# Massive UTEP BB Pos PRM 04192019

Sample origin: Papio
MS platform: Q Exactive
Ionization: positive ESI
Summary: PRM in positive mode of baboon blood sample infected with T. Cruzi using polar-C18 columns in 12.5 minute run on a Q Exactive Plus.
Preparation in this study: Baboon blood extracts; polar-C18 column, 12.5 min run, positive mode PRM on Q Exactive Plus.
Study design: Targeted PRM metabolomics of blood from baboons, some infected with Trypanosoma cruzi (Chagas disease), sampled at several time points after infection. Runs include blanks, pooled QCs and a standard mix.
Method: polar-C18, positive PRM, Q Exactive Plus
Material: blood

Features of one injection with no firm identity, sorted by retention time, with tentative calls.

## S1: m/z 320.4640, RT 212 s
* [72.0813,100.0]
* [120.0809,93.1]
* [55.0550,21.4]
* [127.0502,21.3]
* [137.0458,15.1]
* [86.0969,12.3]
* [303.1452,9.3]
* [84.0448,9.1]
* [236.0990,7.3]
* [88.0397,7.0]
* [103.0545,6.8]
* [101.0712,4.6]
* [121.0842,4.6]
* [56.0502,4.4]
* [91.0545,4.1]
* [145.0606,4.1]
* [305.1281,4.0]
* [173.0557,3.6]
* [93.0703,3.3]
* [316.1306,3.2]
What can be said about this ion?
By mass alone: 120.0809 C8H10N+, 103.0545 C8H7+, 88.0397 C3H6NO2+, 86.0969 C5H12N+, 84.0448 C4H6NO+, 72.0813 C4H10N+, 55.0550 C4H7+.

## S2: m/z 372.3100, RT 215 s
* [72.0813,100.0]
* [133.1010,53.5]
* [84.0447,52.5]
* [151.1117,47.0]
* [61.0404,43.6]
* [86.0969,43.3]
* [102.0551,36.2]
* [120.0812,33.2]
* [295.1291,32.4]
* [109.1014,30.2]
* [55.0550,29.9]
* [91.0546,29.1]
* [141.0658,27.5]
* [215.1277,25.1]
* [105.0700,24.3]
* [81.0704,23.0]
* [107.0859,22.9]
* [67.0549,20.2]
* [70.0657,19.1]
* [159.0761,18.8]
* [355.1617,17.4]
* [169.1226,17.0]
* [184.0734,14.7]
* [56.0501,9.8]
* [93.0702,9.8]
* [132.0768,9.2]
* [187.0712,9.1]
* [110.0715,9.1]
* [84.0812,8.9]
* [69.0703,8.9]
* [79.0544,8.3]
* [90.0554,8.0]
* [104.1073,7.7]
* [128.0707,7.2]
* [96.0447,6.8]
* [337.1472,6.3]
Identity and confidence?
Best ion formula, uncertain: C21H42NO4+. This spectrum alone may not be enough to confirm it.
Fragment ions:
  215.1277 C11H19O4+
  169.1226 C10H17O2+
  151.1117 C10H15O+
  133.1010 C10H13+
  128.0707 C6H10NO2+
  120.0812 C8H10N+
  109.1014 C8H13+
  107.0859 C8H11+
  105.0700 C8H9+
  104.1073 C5H14NO+
  102.0551 C4H8NO2+
  96.0447 C5H6NO+
  93.0702 C7H9+
  91.0546 C7H7+
  90.0554 C3H8NO2+
  86.0969 C5H12N+
  84.0812 C5H10N+
  84.0447 C4H6NO+
  81.0704 C6H9+
  79.0544 C6H7+
  72.0813 C4H10N+
  70.0657 C4H8N+
  69.0703 C5H9+
  67.0549 C5H7+
  56.0501 C3H6N+
  55.0550 C4H7+

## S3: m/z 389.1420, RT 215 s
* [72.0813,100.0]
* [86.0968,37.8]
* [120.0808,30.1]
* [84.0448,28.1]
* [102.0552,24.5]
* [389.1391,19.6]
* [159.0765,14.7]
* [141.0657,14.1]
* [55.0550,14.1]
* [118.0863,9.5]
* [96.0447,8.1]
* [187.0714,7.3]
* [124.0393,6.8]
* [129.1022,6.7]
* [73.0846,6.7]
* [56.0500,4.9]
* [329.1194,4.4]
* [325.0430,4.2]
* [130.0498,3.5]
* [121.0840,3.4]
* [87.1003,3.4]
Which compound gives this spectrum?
By mass alone: 118.0863 C5H12NO2+, 102.0552 C4H8NO2+, 86.0968 C5H12N+, 84.0448 C4H6NO+, 72.0813 C4H10N+, 55.0550 C4H7+.

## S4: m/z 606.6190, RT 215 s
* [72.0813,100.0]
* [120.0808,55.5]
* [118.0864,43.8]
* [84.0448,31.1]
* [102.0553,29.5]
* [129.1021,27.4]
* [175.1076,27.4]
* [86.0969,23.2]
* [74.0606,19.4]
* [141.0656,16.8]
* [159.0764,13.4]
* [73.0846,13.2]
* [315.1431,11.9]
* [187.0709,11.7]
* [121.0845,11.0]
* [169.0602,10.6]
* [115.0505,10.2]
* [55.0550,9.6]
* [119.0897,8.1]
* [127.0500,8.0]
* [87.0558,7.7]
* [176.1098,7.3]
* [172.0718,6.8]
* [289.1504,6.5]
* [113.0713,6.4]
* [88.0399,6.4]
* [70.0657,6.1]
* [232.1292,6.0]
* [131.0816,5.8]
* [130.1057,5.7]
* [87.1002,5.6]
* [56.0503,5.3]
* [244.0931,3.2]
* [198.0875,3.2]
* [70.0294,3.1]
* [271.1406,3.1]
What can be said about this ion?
By mass alone: 118.0864 C5H12NO2+, 113.0713 C5H9N2O+, 102.0553 C4H8NO2+, 88.0399 C3H6NO2+, 87.0558 C3H7N2O+, 86.0969 C5H12N+, 84.0448 C4H6NO+, 74.0606 C3H8NO+, 72.0813 C4H10N+, 70.0657 C4H8N+, 56.0503 C3H6N+, 55.0550 C4H7+. Candidate ion formulas, none certain: C40H80NO2+ (score 0.49, explains 52%).

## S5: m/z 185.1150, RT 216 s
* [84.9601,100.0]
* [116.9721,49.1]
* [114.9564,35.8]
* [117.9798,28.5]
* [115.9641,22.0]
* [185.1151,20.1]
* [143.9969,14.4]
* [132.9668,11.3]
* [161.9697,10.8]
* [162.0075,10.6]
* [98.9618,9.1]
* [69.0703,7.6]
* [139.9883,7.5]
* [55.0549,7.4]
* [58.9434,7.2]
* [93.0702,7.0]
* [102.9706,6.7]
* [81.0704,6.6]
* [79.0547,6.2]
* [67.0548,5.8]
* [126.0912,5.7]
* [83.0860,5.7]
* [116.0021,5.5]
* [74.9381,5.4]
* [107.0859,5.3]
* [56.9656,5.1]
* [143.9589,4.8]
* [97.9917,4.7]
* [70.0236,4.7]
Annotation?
Reads as inorganic or metal-containing ion. A better scan would help confirm this.

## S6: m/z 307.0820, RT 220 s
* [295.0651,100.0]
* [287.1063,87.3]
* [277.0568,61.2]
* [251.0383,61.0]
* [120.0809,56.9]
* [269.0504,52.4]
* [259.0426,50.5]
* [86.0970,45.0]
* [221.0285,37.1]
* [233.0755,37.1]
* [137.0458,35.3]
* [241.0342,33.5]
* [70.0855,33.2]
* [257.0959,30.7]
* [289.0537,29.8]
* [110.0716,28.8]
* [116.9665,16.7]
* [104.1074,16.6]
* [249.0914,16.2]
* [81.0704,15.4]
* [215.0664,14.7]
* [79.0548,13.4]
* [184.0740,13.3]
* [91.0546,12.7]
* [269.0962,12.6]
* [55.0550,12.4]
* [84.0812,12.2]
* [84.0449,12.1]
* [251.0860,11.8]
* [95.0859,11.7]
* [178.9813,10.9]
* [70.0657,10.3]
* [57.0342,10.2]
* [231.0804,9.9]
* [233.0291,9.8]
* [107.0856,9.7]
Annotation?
Best ion formula, uncertain: C16H11N4O3+. This spectrum alone may not be enough to confirm it. Much of the strong signal is not assigned to this ion.

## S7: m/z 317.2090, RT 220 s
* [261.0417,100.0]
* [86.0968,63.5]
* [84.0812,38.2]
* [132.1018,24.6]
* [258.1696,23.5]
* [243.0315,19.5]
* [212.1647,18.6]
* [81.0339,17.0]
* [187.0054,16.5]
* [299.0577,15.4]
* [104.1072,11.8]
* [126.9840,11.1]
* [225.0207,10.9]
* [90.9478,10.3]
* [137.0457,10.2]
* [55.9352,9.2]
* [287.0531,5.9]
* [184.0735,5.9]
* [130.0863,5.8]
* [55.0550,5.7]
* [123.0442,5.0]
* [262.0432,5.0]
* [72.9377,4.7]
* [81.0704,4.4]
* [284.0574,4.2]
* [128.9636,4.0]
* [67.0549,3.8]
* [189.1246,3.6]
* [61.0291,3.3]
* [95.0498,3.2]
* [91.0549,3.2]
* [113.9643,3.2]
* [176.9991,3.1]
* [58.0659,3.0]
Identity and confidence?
By mass alone: 104.1072 C5H14NO+, 86.0968 C5H12N+, 84.0812 C5H10N+, 55.0550 C4H7+.

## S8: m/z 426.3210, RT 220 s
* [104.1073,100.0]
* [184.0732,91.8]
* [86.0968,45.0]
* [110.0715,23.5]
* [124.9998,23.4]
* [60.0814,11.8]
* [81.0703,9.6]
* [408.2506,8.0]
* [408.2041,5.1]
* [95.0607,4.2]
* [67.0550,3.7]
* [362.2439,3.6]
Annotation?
By mass alone: 104.1073 C5H14NO+, 86.0968 C5H12N+, 81.0703 C6H9+, 60.0814 C3H10N+.

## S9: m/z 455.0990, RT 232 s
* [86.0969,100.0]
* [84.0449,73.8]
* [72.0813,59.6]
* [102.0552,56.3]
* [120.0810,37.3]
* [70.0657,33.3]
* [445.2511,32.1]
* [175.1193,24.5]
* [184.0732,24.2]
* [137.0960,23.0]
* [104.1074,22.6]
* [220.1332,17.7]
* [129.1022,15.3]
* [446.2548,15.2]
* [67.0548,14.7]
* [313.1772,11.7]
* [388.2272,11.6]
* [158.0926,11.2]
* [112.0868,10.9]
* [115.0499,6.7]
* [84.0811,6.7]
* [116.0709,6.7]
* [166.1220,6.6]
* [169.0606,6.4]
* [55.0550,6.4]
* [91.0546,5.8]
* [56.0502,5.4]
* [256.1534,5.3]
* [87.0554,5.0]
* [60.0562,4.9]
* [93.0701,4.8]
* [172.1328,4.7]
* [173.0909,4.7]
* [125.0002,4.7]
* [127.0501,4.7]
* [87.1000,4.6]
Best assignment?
By mass alone: 120.0810 C8H10N+, 116.0709 C5H10NO2+, 104.1074 C5H14NO+, 102.0552 C4H8NO2+, 91.0546 C7H7+, 86.0969 C5H12N+, 84.0811 C5H10N+, 84.0449 C4H6NO+, 72.0813 C4H10N+, 70.0657 C4H8N+, 67.0548 C5H7+, 56.0502 C3H6N+, 55.0550 C4H7+.

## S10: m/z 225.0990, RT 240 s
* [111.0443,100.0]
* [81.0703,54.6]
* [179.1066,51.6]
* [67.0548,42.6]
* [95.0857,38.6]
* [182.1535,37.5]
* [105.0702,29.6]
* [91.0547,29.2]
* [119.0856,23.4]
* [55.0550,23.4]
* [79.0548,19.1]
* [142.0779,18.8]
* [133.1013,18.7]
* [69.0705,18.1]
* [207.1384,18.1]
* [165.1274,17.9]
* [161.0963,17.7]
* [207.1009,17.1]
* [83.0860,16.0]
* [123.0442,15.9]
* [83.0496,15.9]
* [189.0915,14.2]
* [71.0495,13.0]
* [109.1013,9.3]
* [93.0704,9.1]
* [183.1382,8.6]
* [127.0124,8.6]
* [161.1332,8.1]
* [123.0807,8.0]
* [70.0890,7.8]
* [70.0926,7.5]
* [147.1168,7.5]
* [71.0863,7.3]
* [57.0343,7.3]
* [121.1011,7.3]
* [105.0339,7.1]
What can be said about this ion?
By mass alone: 133.1013 C10H13+, 119.0856 C9H11+, 109.1013 C8H13+, 105.0702 C8H9+, 95.0857 C7H11+, 93.0704 C7H9+, 91.0547 C7H7+, 83.0860 C6H11+, 81.0703 C6H9+, 79.0548 C6H7+, 71.0863 C5H11+, 69.0705 C5H9+, 67.0548 C5H7+, 57.0343 C3H5O+, 55.0550 C4H7+.

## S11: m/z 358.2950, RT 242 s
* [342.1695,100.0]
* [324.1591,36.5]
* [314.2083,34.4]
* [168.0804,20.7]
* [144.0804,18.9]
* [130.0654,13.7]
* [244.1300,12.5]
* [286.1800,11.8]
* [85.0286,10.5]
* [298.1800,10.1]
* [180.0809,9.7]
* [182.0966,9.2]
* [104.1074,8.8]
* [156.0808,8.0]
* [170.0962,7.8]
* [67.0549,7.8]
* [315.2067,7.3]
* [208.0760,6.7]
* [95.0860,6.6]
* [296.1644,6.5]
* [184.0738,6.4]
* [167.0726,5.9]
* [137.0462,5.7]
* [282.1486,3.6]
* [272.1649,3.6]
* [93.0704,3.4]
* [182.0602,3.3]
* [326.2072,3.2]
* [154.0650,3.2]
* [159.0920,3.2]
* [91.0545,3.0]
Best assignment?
Best ion formula, uncertain: C20H40NO4+. A better scan would help confirm this. Much of the strong signal is not assigned to this ion.

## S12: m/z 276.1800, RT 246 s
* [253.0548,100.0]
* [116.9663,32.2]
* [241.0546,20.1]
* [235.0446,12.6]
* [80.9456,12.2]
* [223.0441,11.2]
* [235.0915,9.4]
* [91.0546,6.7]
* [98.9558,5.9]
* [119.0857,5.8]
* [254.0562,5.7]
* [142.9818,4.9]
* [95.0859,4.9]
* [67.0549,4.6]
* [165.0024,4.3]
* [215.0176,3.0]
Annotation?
Best ion formula, uncertain: C13H26NO5+. This spectrum alone may not be enough to confirm it. Much of the strong signal is not assigned to this ion.

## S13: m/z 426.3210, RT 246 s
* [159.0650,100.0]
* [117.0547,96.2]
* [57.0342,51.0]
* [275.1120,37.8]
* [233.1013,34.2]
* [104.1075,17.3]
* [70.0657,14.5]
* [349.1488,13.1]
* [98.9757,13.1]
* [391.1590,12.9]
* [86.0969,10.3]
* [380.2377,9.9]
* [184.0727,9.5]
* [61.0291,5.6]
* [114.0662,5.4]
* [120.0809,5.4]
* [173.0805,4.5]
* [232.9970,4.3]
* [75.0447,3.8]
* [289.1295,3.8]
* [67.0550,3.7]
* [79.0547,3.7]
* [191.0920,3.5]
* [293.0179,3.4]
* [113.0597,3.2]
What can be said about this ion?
By mass alone: 120.0809 C8H10N+, 117.0547 C5H9O3+, 104.1075 C5H14NO+, 86.0969 C5H12N+, 70.0657 C4H8N+, 61.0291 C2H5O2+, 57.0342 C3H5O+. Candidate ion formulas, none certain: C24H44NO5+ (score 0.50, explains 61%).

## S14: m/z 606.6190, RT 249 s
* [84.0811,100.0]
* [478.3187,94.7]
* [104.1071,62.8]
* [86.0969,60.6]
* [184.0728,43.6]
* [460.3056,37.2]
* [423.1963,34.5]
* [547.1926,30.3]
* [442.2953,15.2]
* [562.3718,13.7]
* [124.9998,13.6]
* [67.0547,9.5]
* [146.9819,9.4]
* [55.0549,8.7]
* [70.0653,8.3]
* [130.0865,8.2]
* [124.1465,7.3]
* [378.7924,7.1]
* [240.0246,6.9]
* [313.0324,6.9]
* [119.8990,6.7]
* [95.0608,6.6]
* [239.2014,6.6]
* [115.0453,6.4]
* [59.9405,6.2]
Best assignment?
By mass alone: 104.1071 C5H14NO+, 95.0608 C5H7N2+, 86.0969 C5H12N+, 84.0811 C5H10N+, 70.0653 C4H8N+, 67.0547 C5H7+, 55.0549 C4H7+.

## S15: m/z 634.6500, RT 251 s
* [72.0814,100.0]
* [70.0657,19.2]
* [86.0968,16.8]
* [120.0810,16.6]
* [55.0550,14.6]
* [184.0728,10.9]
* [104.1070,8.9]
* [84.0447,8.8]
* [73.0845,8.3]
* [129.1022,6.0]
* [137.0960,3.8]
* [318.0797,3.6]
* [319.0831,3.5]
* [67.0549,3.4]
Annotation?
Candidate ion formulas, none certain: C42H84NO2+ (score 0.70, explains 71%). If C42H84NO2+: fragment formulas: 120.0810 C8H10N+, 104.1070 C5H14NO+, 86.0968 C5H12N+, 84.0447 C4H6NO+, 72.0814 C4H10N+, 70.0657 C4H8N+, 55.0550 C4H7+.
